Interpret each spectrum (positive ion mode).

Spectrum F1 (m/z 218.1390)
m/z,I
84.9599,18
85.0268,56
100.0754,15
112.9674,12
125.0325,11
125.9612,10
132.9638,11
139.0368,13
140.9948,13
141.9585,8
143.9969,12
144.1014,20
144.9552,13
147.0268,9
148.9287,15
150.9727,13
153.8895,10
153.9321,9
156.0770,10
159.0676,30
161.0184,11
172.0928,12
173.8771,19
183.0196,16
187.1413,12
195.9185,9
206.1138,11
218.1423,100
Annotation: By mass alone: 100.0754 C5H10NO+. Observed at 44 s.

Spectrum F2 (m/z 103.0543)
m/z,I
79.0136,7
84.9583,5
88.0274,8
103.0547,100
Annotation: Tentative composition C8H7+. This scan alone may not settle the call. Observed at 47 s.

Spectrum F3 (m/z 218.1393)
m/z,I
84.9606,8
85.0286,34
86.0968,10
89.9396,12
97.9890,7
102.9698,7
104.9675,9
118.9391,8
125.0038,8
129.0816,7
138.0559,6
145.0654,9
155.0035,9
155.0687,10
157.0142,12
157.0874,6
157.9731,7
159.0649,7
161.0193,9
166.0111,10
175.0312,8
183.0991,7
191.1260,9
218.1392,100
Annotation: Ion formula C10H20NO4+; adduct and structure open. This scan alone may not settle the call. Observed at 43 s.

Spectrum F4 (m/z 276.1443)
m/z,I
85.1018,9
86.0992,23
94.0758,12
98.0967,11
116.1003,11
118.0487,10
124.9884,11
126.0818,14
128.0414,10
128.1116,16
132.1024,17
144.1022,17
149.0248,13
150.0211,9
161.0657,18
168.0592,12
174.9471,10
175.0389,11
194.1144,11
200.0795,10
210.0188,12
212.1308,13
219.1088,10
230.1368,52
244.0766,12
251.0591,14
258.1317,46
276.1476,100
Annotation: Precursor loses C5H8O4 to 144.1022. By mass alone: 144.1022 C7H14NO2+, 132.1024 C6H14NO2+, 98.0967 C6H12N+. Observed at 43 s.

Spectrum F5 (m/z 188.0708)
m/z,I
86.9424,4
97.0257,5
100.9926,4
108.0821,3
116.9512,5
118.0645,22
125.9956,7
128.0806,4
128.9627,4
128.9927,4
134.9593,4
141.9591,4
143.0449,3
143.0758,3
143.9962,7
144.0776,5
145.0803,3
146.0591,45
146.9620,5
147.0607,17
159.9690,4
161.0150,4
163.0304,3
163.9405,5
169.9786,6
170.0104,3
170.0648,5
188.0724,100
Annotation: Precursor loses C2H2O to 146.0591. By mass alone: 118.0645 C8H8N+. Observed at 44 s.

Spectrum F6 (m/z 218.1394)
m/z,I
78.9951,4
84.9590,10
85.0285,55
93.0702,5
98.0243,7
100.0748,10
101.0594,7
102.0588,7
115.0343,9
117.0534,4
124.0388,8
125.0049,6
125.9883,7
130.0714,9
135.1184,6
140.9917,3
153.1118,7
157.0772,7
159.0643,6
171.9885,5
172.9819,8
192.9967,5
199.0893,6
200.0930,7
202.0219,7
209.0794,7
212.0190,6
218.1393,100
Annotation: Ion formula C10H20NO4+; adduct and structure open. This scan alone may not settle the call. Observed at 45 s.

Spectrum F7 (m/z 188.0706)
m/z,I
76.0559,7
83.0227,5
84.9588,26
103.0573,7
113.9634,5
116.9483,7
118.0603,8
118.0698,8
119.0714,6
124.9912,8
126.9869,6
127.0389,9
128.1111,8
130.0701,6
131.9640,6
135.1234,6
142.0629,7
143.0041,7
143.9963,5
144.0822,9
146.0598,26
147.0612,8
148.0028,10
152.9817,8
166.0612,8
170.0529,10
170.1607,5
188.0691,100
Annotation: Tentative composition C11H10NO2+. Observed at 41 s.

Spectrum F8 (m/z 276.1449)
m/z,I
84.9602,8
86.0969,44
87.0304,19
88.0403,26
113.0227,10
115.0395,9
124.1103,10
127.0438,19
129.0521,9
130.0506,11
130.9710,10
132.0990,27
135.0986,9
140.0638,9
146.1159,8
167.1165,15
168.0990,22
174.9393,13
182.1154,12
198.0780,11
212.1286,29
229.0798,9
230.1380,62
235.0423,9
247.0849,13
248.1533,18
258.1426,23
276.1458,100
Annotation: Precursor loses CH2O2 to 230.1380, CH2O2 + H2O to 212.1286. By mass alone: 115.0395 C5H7O3+, 113.0227 C5H5O3+, 86.0969 C5H12N+. Commonly read as 86.0969 (leucine or isoleucine immonium), though other structures fit. Candidate ion formulas, none certain: C12H22NO6+ 0.24. Observed at 44 s.

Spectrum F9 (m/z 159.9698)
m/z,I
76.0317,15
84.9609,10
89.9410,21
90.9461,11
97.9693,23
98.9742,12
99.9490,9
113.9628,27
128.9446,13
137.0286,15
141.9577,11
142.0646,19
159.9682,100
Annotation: Likely inorganic or metal-containing ion. Observed at 43 s.

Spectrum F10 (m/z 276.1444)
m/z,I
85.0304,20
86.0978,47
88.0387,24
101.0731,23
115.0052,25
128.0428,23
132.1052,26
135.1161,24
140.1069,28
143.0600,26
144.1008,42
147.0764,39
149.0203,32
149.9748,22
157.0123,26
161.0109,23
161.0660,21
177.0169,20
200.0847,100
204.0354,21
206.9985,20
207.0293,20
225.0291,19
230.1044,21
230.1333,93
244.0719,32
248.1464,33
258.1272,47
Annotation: By mass alone: 143.0600 C9H7N2+, 140.1069 C8H14NO+, 88.0387 C3H6NO2+. Observed at 40 s.

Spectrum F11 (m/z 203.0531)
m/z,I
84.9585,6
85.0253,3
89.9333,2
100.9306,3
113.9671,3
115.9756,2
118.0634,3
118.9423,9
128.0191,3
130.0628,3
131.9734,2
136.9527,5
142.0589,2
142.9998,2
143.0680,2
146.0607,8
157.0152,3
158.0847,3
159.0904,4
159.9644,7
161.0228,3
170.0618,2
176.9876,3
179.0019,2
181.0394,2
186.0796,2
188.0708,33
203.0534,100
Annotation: Tentative composition C12H11OS+. May be an in-source fragment. Observed at 39 s.

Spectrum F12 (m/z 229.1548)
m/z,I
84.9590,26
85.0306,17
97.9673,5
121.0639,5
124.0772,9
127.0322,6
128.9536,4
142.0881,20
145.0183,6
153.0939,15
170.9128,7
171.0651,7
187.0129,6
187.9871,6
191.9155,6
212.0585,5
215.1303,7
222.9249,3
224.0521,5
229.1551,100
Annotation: Ion formula C11H21N2O3+; adduct and structure open. This scan alone may not settle the call. Observed at 47 s.

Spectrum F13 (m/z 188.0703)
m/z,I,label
83.0177,4,
84.0846,5,
84.9588,8,
85.0290,5,C4H5O2+
98.0557,5,
106.0023,3,
118.0661,29,
128.9629,3,
128.9825,5,
129.0731,5,
130.0495,3,
131.0043,5,
137.1369,3,
137.9672,3,
142.0674,6,
142.1256,6,
144.0815,14,C10H10N+ (CO2 lost)
145.9536,5,
146.0592,66,C9H8NO+ (C2H2O lost)
147.0634,4,
159.9702,5,
160.9081,4,
160.9761,3,
161.0144,6,
163.0105,5,
170.1145,4,
181.9496,4,
188.0713,100,precursor
Annotation: Tentative composition C11H10NO2+. Observed at 43 s.

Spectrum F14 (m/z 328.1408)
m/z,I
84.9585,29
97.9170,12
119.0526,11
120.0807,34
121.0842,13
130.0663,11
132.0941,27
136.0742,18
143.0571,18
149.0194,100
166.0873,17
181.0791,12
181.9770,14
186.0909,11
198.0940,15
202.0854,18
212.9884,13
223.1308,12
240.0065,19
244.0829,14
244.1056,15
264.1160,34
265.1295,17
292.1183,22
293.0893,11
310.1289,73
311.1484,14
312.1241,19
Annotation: Tentative composition C15H22NO7+. This scan alone may not settle the call. Much of the strong signal is not assigned to this ion. Observed at 39 s.

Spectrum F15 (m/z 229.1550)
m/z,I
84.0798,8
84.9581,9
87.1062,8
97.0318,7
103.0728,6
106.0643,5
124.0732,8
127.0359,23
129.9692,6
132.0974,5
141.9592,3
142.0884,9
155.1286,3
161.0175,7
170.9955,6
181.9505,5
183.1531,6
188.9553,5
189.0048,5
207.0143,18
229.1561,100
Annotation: Tentative composition C11H21N2O3+. This scan alone may not settle the call. Observed at 41 s.

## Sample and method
Sample origin: Homo sapiens
Acquired on: maXis 4G
Preparation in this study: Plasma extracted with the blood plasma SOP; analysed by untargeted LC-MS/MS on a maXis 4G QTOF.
Material: blood plasma
Clinical group: healthy
Title: Nobel twin study blood plasma
